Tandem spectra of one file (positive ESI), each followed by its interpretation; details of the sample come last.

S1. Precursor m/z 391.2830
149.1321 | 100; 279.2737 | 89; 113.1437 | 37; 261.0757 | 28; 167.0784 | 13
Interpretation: Ion formula probably C24H39O4+. Some main peaks are unassigned, so the spectrum may be mixed. Elutes at 70.4 min.

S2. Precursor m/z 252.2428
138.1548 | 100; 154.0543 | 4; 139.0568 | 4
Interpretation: The ion is C15H30N3+. A better scan would help confirm this. Some main peaks are unassigned, so the spectrum may be mixed. Elutes at 70.5 min.

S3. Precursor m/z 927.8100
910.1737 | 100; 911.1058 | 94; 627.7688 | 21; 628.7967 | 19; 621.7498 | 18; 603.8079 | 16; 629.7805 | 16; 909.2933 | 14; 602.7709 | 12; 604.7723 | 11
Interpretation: The ion is C58H107N2O6+. Another ion of the same compound would help confirm this. Elutes at 70.5 min.

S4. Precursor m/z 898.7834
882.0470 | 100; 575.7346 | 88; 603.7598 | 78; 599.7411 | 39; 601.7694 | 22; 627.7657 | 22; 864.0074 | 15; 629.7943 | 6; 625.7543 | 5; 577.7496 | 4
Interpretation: Ion formula probably C57H104NO6+. Elutes at 70.6 min.

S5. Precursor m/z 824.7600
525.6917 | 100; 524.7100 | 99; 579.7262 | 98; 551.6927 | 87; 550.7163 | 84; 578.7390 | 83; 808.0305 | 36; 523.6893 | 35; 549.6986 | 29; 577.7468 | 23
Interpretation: Ion formula probably C51H100NO6+. What was isolated is the M+2 isotope of that ion. Elutes at 70.6 min.

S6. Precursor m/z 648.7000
648.7017 | 100 <C44H90NO+ precursor>; 340.3578 | 10 <C22H46NO+>; 312.3264 | 2 <C20H42NO+>; 341.3608 | 1; 354.3730 | 1 <C23H48NO+>
Interpretation: [M+H]+ of C44H89NO; a weak lead is N-docosyldocosanamide, CCCCCCCCCCCCCCCCCCCCCCNC(=O)CCCCCCCCCCCCCCCCCCCCC or something close to it. Estimated probability 0.51. Elutes at 70.6 min.
Candidates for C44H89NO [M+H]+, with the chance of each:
0.51 N-docosyldocosanamide, CCCCCCCCCCCCCCCCCCCCCCNC(=O)CCCCCCCCCCCCCCCCCCCCC
0.49 other

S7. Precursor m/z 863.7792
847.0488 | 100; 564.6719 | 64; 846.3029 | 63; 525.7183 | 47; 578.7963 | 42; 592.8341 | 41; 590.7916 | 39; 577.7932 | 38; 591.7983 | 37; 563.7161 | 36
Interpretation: Ion formula probably C53H103N2O6+. Another ion of the same compound would help confirm this. Elutes at 70.6 min.

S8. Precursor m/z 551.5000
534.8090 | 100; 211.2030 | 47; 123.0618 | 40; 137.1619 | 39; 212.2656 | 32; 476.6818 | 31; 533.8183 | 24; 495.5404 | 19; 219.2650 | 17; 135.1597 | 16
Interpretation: Ion formula probably C35H67O4+. A better scan would help confirm this. Elutes at 70.6 min.

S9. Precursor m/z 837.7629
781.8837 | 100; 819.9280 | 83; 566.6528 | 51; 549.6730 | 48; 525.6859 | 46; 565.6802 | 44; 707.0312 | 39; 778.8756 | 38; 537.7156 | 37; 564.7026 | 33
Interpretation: Ion formula probably C51H101N2O6+. Another ion of the same compound would help confirm this. Elutes at 70.6 min.

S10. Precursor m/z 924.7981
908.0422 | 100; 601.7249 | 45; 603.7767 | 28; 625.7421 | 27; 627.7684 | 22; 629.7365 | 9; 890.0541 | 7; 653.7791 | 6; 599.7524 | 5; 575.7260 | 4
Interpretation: Ion formula probably C59H106NO6+. Elutes at 70.7 min.

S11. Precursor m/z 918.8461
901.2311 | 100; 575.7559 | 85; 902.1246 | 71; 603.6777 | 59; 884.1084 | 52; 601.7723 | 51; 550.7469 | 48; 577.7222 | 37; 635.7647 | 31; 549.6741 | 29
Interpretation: Ion formula probably C58H112NO6+. Elutes at 70.8 min.

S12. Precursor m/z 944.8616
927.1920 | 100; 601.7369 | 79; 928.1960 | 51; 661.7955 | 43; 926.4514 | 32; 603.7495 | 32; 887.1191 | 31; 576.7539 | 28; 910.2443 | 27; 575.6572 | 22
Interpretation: Ion formula probably C60H114NO6+. Elutes at 70.8 min.

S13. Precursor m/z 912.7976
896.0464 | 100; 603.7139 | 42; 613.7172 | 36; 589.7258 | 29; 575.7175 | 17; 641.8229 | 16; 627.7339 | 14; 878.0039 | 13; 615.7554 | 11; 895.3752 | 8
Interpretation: Ion formula probably C58H106NO6+. Elutes at 70.9 min.

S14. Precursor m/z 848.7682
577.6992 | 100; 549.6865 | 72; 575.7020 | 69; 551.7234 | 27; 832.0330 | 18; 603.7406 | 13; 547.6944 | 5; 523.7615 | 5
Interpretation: The ion is C53H102NO6+. A better scan would help confirm this. Elutes at 70.9 min.

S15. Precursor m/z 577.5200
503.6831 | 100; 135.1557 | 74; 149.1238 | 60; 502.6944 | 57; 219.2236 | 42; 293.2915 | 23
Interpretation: The ion is C37H69O4+. A better scan would help confirm this. Elutes at 70.9 min.

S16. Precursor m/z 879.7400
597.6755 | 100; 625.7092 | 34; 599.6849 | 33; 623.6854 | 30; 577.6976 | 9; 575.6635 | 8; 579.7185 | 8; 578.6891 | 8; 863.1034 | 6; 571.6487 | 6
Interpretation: The ion is C55H100NaO6+. A better scan would help confirm this. Elutes at 70.9 min.

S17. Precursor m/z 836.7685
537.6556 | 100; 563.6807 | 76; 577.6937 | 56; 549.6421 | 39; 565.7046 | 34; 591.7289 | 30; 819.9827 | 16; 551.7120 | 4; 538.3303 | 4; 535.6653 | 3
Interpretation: The ion is C52H102NO6+. A better scan would help confirm this. Elutes at 70.9 min.

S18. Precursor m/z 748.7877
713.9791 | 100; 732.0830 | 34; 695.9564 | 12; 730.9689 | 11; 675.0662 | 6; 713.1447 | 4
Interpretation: Ion formula probably C50H102NO2+. A better scan would help confirm this. Some main peaks are unassigned, so the spectrum may be mixed. Elutes at 71.0 min.

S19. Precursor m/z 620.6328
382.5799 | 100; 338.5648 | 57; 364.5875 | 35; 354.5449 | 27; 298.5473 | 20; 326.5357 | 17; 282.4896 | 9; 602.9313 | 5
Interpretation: Ion formula probably C41H82NO2+. A better scan would help confirm this. Elutes at 71.0 min.

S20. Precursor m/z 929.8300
629.5396 | 100 <C40H71NO4+•>; 95.0855 | 100 <C7H11+>; 625.5187 | 96; 623.4979 | 77 <C36H67N2O6+>; 603.5317 | 75; 109.1012 | 66 <C8H13+>; 630.5495 | 60; 121.1011 | 56 <C9H13+>; 647.5009 | 55 <C38H67N2O6+>; 605.5408 | 46
Interpretation: Ion formula probably C58H109N2O6+. Another ion of the same compound would help confirm this. Estimated probability 0.54. Elutes at 71.0 min.

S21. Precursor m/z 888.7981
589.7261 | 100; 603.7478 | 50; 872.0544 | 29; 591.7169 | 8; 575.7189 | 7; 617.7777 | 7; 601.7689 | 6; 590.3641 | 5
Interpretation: The ion is C56H106NO6+. A better scan would help confirm this. Elutes at 71.1 min.

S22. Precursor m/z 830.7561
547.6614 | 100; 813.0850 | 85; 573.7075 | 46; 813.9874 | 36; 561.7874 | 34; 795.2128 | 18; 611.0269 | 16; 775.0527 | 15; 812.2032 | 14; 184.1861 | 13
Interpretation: Ion formula probably C53H100NO5+. A better scan would help confirm this. Elutes at 71.1 min.

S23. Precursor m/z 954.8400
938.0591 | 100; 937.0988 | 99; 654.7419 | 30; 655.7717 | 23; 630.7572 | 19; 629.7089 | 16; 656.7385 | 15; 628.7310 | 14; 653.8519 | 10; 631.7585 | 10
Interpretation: Ion formula probably C61H110NO6+. What was isolated is the M+2 isotope of that ion. Elutes at 71.2 min.

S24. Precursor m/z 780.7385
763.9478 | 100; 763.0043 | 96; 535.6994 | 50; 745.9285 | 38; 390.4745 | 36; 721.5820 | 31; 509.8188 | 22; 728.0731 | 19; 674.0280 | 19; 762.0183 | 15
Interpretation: Ion formula probably C49H98NO5+. A better scan would help confirm this. Elutes at 71.2 min.

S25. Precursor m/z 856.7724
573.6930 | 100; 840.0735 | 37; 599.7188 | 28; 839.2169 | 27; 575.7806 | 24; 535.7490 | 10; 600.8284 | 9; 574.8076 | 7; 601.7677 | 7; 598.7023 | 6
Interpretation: Ion formula probably C55H102NO5+. A better scan would help confirm this. Elutes at 71.2 min.

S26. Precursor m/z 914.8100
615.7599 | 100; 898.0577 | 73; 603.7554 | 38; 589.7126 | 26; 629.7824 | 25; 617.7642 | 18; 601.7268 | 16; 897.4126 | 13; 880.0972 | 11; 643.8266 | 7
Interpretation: Ion formula probably C58H108NO6+. A better scan would help confirm this. Elutes at 71.3 min.

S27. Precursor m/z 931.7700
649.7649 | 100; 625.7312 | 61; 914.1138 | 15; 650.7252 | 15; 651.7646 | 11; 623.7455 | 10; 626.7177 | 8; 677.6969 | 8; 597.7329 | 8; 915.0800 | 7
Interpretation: The ion is C59H104NaO6+. A better scan would help confirm this. Elutes at 71.3 min.

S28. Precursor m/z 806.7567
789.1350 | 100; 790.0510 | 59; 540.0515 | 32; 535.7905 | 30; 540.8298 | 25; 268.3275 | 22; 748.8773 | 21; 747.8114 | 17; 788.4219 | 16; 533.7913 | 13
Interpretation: Ion formula probably C51H100NO5+. A better scan would help confirm this. Elutes at 71.3 min.

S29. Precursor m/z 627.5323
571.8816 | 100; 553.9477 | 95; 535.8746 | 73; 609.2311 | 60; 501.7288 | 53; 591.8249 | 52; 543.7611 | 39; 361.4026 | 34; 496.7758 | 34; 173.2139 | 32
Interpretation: Reads as inorganic or metal-containing ion. Estimated probability 0.65. Elutes at 71.3 min.

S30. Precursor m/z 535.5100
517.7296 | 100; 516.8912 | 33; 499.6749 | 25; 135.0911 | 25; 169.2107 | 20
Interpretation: Reads as inorganic or metal-containing ion. Estimated probability 0.65. Elutes at 71.3 min.

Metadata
Organism or sample type: Homo sapiens
MS platform: LTQ Orbitrap Velos
Sample metadata: treatment: icMERS-CoV infection; material: primary human airway epithelial cells; method: lipidomics LC-MS/MS positive mode, HSS T3 column, LTQ Orbitrap Velos; time: 0 h
Project: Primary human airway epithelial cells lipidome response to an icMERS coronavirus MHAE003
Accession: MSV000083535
